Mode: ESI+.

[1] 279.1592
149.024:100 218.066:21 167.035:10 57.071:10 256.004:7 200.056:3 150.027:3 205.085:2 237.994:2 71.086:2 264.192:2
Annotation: Formula: undetermined. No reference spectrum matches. tR 787 s.

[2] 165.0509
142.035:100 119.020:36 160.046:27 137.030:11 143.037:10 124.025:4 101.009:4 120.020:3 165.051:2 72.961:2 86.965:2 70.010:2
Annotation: Reads as magnesium adduct ion (MgC6H9N2O2+). tR 789 s.

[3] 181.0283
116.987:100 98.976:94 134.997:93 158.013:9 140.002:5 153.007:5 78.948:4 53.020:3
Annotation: Reads as calcium adduct ion (CaC6H9N2O2+). tR 753 s.

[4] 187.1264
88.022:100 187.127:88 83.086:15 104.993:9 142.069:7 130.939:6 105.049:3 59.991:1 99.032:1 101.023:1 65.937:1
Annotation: Fragments with one fitting formula: 83.086 C6H11+. Formula: undetermined. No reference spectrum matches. tR 763 s.

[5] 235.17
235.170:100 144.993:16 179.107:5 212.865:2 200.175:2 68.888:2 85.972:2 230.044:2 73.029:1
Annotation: Fragments with one fitting formula: 73.029 C3H5O2+. Formula: undetermined. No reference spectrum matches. tR 779 s.

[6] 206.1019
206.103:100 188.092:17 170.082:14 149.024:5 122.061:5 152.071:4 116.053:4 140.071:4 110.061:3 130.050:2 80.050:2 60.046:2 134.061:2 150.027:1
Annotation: Fragments with one fitting formula: 140.071 C7H10NO2+, 130.050 C5H8NO3+, 80.050 C5H6N+. Formula: undetermined. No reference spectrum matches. tR 798 s.

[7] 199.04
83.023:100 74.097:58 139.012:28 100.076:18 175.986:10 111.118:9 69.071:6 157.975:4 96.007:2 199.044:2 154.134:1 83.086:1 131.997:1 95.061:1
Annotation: Formula: undetermined. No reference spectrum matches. tR 794 s.

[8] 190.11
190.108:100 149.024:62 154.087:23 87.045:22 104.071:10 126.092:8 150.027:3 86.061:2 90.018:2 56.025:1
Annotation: Fragments with one fitting formula: 126.092 C7H12NO+, 104.071 C4H10NO2+, 87.045 C4H7O2+. Formula: undetermined. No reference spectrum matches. tR 762 s.

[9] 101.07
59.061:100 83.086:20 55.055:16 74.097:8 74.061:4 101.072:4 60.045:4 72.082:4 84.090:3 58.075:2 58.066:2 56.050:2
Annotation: Formula: undetermined. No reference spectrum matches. tR 756 s.

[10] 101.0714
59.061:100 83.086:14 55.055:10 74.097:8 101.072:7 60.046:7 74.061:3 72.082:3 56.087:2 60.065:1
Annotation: Formula: undetermined. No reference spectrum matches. tR 792 s.

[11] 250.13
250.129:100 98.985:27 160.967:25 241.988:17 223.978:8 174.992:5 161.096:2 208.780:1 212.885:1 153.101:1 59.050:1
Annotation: Reads as inorganic or metal-containing ion. tR 758 s.

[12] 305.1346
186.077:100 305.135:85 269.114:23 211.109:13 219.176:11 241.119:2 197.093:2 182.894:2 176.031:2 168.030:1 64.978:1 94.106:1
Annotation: Formula: undetermined. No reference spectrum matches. tR 784 s.

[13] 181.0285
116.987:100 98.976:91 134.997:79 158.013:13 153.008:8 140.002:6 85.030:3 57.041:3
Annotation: Reads as calcium adduct ion (CaC6H9N2O2+). tR 786 s.

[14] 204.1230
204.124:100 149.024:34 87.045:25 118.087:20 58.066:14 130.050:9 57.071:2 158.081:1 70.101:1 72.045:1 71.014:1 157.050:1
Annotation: Fragments with one fitting formula: 130.050 C5H8NO3+, 118.087 C5H12NO2+, 87.045 C4H7O2+. Formula: undetermined. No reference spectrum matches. tR 759 s.

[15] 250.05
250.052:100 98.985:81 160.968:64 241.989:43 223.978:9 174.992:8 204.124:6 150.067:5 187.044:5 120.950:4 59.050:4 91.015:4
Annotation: Reads as inorganic or metal-containing ion. tR 751 s.

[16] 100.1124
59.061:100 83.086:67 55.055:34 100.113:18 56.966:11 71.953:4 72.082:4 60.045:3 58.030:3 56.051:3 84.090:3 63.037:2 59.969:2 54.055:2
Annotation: Fragments with one fitting formula: 83.086 C6H11+. Formula: undetermined. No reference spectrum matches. tR 756 s.

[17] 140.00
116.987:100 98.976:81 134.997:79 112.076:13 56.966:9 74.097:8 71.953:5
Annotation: Reads as inorganic or metal-containing ion. tR 761 s.

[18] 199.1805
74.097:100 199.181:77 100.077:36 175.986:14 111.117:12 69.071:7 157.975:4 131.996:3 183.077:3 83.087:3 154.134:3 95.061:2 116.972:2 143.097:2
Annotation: Fragments with one fitting formula: 111.117 C8H15+, 100.077 C5H10NO+, 74.097 C4H12N+. Formula: undetermined. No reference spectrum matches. tR 779 s.

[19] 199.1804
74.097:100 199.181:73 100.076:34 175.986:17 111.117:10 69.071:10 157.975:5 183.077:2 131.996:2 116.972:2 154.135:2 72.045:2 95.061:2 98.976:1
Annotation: Fragments with one fitting formula: 111.117 C8H15+, 100.076 C5H10NO+. Formula: undetermined. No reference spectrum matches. tR 758 s.

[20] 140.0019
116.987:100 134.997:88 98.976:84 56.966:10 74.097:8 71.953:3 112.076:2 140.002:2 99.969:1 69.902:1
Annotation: Reads as inorganic or metal-containing ion. tR 772 s.

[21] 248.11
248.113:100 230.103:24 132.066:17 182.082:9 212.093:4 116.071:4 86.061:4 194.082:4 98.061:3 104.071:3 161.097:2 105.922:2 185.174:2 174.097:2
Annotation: Fragments with one fitting formula: 104.071 C4H10NO2+, 98.061 C5H8NO+. Formula: undetermined. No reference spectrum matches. tR 769 s.

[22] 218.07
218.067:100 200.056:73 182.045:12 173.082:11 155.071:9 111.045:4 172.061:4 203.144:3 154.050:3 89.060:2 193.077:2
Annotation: Fragments with one fitting formula: 155.071 C8H11O3+, 111.045 C6H7O2+. Formula: undetermined. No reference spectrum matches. tR 789 s.

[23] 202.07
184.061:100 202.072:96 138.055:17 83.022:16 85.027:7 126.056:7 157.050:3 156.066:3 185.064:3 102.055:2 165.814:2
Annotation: Fragments with one fitting formula: 138.055 C7H8NO2+, 126.056 C6H8NO2+. Formula: undetermined. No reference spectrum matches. tR 800 s.

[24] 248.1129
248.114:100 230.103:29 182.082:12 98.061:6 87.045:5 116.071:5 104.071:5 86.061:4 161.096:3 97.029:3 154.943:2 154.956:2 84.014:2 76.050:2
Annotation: Fragments with one fitting formula: 116.071 C5H10NO2+, 104.071 C4H10NO2+, 98.061 C5H8NO+, 86.061 C4H8NO+. Formula: undetermined. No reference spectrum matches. tR 779 s.

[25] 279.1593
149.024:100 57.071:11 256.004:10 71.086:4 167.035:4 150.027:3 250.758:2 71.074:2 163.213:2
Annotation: Formula: undetermined. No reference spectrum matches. tR 766 s.

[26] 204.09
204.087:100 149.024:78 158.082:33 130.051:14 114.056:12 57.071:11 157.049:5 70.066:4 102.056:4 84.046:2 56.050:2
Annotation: Fragments with one fitting formula: 70.066 C4H8N+. Formula: undetermined. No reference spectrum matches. tR 790 s.

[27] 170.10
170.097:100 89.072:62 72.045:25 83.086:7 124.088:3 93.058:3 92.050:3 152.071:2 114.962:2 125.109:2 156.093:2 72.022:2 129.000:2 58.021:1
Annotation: Fragments with one fitting formula: 83.086 C6H11+. Formula: undetermined. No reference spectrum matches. tR 777 s.

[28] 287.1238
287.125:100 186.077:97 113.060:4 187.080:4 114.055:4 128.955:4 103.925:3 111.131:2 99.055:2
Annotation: Formula: undetermined. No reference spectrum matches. tR 767 s.

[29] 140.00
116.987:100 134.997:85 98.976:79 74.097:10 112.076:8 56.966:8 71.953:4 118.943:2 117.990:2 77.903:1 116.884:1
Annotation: Reads as inorganic or metal-containing ion. tR 793 s.

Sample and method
Source: Pseudomonas_sp
MS platform: Q Exactive
Preparation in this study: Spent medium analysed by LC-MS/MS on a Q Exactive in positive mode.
Treatment: bacterial isolate incubation in plant exudates
Method: Q Exactive, positive mode, LC-MS/MS
Strain: URHB0015
Material: spent medium
Dataset: Avena isolates exudates uptake
